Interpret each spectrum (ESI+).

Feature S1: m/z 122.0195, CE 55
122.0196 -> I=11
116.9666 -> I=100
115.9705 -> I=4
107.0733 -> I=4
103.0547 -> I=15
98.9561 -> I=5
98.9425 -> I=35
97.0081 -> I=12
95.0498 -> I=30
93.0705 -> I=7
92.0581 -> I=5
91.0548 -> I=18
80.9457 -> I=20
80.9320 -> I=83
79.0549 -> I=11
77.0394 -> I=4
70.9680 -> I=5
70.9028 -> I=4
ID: Formula: undetermined. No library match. The spectrum may be mixed. Retention time: 18.5 min.

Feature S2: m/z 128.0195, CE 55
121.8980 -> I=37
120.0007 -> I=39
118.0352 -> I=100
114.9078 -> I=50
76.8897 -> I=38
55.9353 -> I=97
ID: Reads as inorganic or metal-containing ion. The spectrum may be mixed. Retention time: 18.5 min.

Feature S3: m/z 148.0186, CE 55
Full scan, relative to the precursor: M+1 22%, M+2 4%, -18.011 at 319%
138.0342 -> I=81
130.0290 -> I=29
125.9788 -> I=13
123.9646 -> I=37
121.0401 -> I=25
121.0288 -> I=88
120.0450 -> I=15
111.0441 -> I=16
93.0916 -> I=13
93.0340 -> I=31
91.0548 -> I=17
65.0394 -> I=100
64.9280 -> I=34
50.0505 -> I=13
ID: Fragments with one fitting formula: 65.0394 C5H5+. Formula: undetermined. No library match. Retention time: 18.5 min.

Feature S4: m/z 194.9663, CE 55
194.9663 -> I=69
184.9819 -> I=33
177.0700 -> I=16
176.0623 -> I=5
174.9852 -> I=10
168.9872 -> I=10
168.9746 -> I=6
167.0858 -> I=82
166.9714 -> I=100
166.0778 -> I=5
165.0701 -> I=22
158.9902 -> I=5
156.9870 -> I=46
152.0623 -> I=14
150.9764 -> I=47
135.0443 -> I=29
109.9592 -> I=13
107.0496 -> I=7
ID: Mass differences fit CO to 166.9714, CO2 to 150.9764. Formula: undetermined. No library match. Retention time: 18.5 min.

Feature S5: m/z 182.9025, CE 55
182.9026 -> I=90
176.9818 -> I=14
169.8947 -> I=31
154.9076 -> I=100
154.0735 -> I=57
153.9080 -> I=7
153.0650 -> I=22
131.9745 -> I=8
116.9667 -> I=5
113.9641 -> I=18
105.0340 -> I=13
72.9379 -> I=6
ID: Reads as inorganic or metal-containing ion. The spectrum may be mixed. Retention time: 18.5 min.

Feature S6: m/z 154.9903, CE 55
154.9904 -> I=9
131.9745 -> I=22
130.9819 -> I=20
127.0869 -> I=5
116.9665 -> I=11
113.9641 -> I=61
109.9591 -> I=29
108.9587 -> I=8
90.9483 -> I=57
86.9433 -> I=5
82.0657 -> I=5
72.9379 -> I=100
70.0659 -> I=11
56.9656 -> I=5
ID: Reads as inorganic or metal-containing ion. The spectrum may be mixed. Retention time: 18.5 min.

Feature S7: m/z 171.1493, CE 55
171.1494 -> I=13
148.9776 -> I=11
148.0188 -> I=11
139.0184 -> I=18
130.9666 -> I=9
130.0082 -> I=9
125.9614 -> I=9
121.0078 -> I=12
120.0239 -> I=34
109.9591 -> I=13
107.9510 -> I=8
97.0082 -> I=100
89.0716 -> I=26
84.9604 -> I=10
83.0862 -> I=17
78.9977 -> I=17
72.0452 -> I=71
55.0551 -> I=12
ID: C9H19N2O+; most likely C9H18N2O as [M+H]+. No structure assigned. Some main peaks are unassigned, so the spectrum may be mixed. The spectrum may be mixed. Retention time: 18.5 min.

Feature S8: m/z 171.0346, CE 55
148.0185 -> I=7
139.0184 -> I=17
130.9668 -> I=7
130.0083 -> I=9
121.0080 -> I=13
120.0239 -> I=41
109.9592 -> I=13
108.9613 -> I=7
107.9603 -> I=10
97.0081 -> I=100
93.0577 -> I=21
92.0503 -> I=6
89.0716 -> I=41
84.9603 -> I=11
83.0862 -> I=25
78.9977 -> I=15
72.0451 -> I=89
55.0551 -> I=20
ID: Fragments with one fitting formula: 92.0503 C6H6N+. Formula: undetermined. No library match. The spectrum may be mixed. Retention time: 18.5 min.

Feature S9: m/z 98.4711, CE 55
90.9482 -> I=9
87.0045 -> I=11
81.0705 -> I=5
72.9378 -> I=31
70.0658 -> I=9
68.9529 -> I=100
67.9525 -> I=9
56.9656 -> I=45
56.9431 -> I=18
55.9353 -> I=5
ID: Formula: undetermined. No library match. The spectrum may be mixed. Retention time: 18.5 min.

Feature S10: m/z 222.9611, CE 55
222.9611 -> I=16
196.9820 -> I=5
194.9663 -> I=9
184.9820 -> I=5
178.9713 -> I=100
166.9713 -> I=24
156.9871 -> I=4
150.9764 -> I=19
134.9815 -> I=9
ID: Reads as inorganic or metal-containing ion. Retention time: 18.5 min.

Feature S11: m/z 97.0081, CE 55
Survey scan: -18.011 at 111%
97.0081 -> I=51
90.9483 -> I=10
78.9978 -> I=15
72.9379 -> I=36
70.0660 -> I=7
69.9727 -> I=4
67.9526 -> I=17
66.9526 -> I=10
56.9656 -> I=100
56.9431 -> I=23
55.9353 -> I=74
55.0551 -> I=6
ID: Reads as inorganic or metal-containing ion. Retention time: 18.5 min.

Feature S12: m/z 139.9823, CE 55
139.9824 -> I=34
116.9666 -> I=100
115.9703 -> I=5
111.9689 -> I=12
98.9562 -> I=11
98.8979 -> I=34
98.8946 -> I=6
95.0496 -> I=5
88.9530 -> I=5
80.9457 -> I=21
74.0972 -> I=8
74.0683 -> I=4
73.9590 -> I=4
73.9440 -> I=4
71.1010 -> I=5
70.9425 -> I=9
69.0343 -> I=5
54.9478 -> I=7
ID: Reads as inorganic or metal-containing ion. Retention time: 18.5 min.

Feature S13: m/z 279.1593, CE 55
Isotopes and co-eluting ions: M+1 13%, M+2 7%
183.9248 -> I=4
149.0235 -> I=100 C8H5O3+
121.0287 -> I=8 C7H5O2+
102.9707 -> I=5
84.9604 -> I=6
57.0708 -> I=9 C4H9+
55.9353 -> I=4
ID: [M+H]+ of C16H22O4; a weak lead is Dibutyl phthalate, CCCCOC(=O)c1ccccc1C(=O)OCCCC or something close to it. Likely class: Benzene and substituted derivatives. A better scan would help confirm this. Retention time: 18.5 min.
Chance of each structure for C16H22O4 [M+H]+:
  Dibutyl phthalate, CCCCOC(=O)c1ccccc1C(=O)OCCCC: 0.57
  Diisobutyl phthalate, CC(C)COC(=O)c1ccccc1C(=O)OCC(C)C: 0.10
  Octyl hydrogen phthalate, CCCCCCCCOC(=O)c1ccccc1C(=O)O: 0.04
  Butyl isobutyl phthalate, CCCCOC(=O)c1ccccc1C(=O)OCC(C)C: 0.03
  something else: 0.26

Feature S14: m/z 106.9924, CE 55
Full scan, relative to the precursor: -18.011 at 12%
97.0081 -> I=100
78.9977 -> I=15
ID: Reads as aluminium adduct ion (AlCH4O4+). Retention time: 18.5 min.

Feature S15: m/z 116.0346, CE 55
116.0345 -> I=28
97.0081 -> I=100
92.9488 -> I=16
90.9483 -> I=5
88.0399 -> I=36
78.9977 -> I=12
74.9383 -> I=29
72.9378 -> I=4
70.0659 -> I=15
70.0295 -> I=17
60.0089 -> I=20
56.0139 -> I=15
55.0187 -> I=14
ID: C4H6NO3+; most likely C4H5NO3 as [M+H]+. No structure assigned. Some main peaks are unassigned, so the spectrum may be mixed. Retention time: 18.5 min.

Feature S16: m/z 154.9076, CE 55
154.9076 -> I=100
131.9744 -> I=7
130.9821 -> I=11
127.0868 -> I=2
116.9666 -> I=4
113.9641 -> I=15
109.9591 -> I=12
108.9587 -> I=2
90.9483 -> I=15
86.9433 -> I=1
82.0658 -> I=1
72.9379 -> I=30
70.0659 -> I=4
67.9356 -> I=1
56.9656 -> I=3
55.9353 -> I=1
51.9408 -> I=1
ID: Reads as inorganic or metal-containing ion. The spectrum may be mixed. Retention time: 18.5 min.

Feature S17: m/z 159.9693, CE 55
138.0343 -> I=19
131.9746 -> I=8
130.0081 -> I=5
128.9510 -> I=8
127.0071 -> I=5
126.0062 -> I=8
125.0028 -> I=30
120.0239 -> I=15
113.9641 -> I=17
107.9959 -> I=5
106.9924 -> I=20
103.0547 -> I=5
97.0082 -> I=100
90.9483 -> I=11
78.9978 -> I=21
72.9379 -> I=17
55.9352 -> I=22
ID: Formula: undetermined. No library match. The spectrum may be mixed. Retention time: 18.5 min.

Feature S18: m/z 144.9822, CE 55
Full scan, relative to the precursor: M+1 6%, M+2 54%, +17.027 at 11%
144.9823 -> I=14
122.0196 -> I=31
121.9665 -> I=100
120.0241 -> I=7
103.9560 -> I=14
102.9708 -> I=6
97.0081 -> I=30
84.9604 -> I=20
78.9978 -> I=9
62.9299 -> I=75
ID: Reads as inorganic or metal-containing ion. A better scan would help confirm this. Retention time: 18.5 min.

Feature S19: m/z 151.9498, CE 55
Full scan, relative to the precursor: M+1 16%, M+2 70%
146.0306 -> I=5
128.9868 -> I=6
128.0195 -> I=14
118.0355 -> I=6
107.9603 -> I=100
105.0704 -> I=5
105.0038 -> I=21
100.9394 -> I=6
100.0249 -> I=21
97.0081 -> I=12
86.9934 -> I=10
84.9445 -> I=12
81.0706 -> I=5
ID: Mass differences fit CO2 to 107.9603. Formula: undetermined. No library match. Retention time: 18.5 min.

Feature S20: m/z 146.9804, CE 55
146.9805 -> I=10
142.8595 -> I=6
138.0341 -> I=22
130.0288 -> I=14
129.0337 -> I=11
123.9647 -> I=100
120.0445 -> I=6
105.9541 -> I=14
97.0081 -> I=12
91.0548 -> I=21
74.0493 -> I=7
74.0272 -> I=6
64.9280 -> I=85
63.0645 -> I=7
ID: Reads as inorganic or metal-containing ion. Retention time: 18.6 min.

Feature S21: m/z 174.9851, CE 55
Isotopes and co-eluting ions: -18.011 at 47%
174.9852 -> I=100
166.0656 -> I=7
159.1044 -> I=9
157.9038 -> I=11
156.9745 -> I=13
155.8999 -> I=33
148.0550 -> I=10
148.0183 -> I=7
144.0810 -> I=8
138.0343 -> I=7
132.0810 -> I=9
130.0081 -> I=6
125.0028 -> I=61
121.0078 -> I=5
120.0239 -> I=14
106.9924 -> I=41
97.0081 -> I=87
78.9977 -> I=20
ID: Mass differences fit H2O to 156.9745. Formula: undetermined. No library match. Retention time: 18.6 min.

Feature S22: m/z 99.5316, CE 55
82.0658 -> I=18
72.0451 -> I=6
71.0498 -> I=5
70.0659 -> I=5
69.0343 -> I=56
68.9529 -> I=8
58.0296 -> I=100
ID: Formula: undetermined. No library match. The spectrum may be mixed. Retention time: 18.6 min.

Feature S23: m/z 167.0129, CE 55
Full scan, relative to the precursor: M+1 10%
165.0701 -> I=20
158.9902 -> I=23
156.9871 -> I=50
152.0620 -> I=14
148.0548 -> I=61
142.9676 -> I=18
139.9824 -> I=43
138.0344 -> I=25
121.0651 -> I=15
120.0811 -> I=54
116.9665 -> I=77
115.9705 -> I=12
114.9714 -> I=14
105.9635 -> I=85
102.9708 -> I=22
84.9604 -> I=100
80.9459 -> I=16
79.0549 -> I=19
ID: Reads as inorganic or metal-containing ion. Retention time: 18.6 min.

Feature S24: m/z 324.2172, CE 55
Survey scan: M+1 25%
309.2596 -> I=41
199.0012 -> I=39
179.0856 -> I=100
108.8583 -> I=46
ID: Best ion formula, uncertain: C18H30NO4+. Some main peaks are unassigned, so the spectrum may be mixed. Retention time: 18.6 min.

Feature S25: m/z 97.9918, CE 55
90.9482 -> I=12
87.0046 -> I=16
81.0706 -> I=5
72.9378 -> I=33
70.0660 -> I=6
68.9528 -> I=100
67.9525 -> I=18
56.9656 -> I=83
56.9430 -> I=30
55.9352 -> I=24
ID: Reads as inorganic or metal-containing ion. The spectrum may be mixed. Retention time: 18.6 min.

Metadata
Organism or sample type: Bacteroides fragilis
Instrument: Thermo Q-Exactive HF
Preparation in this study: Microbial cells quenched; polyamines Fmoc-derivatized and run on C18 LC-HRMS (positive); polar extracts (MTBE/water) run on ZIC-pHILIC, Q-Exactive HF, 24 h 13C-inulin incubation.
Material: microbial cells
Strain: ATCC 25285
Treatment: 13C-labelled inulin tracer
Method: Fmoc-derivatization-LC-HRMS
Time: 24 h
Title: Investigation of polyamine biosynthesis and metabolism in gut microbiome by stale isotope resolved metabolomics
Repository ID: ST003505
